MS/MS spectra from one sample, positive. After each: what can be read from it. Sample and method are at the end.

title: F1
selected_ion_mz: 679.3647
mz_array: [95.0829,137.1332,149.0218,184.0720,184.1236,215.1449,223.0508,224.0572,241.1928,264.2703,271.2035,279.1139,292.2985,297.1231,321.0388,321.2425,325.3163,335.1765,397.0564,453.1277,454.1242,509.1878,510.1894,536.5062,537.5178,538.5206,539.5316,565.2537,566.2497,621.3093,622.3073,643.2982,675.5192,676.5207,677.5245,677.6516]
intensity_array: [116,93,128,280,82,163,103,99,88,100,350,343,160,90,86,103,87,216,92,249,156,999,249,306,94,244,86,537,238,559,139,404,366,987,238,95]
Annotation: Best ion formula, uncertain: C35H57N2O7P2+. This ion alone may not settle the call. It comes off at 9.9 min.

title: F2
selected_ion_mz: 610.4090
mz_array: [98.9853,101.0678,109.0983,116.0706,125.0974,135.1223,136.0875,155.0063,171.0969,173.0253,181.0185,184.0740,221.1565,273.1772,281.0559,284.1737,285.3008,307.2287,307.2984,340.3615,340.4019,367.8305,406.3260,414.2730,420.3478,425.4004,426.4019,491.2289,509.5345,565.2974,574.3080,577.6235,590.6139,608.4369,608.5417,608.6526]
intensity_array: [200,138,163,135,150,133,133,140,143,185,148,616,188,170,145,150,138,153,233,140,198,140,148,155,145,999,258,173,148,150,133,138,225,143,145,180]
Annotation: Tentatively the lipid LPS 24:0 (C30H60NO9P, [M+H]+). It comes off at 9.9 min.

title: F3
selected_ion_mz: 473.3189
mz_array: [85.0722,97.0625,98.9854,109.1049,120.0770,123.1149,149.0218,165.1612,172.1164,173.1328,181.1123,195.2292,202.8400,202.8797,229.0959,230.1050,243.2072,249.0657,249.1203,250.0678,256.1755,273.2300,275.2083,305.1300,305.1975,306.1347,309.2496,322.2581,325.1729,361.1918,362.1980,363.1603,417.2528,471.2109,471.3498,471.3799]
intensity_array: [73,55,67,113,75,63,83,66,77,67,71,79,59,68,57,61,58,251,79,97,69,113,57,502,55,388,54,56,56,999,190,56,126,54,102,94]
ann: [null,null,null,null,null,null,null,null,null,"C13H17+",null,null,null,null,null,null,null,"C13H14O3P+",null,null,null,null,null,"C17H22O3P+ (C12H24 lost)",null,null,null,null,null,"C21H30O3P+ (C8H16 lost)",null,null,"C25H38O3P+ (C4H8 lost)",null,null,null]
Annotation: Ion C29H46O3P+, likely [M+H]+ of C29H45O3P; structure open. A better scan would help confirm this. Confidence 0.87. It comes off at 10.0 min.
Possible structures for C29H45O3P [M+H]+ (probability): CC(C)(C)c1ccc(OP(C)(=O)Oc2ccc(C(C)(C)C)cc2C(C)(C)C)c(C(C)(C)C)c1: 0.22; bis(2,4-ditert-butylphenyl) methyl phosphite, COP(Oc1ccc(C(C)(C)C)cc1C(C)(C)C)Oc1ccc(C(C)(C)C)cc1C(C)(C)C: 0.12; Cc1cc(C(C)(C)C)c(OP(O)Oc2ccc(C(C)(C)C)cc2C(C)(C)C)c(C(C)(C)C)c1: 0.10; something else: 0.56

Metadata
Source given for the study: Pseudomonas aeruginosa group
Mass spectrometer: maXis
Material: sputum culture in artificial CF medium
Setting: pH 5.5
Health: cystic fibrosis
Dataset: WinCF pH Experiments
